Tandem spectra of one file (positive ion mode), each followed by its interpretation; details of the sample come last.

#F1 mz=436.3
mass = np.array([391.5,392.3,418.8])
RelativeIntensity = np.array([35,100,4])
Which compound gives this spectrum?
Ion formula probably C26H46NO4+. The call may need more than this one scan. Elutes at 6.1 min. Energy setting: 35.

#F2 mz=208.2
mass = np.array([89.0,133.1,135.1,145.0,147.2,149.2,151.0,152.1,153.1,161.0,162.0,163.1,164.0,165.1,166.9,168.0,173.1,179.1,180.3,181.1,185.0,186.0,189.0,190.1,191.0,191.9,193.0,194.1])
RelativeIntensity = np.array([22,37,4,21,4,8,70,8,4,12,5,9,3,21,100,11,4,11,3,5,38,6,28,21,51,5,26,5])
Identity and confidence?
Ion formula probably C10H26NO3+. The call may need more than this one scan. Elutes at 6.2 min. Energy setting: 35.

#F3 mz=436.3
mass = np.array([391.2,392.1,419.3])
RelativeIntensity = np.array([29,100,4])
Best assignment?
Ion formula probably C26H46NO4+. The call may need more than this one scan. Elutes at 6.2 min. Energy setting: 35.

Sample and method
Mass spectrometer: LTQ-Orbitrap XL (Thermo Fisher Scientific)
This injection: blank or medium control
Study: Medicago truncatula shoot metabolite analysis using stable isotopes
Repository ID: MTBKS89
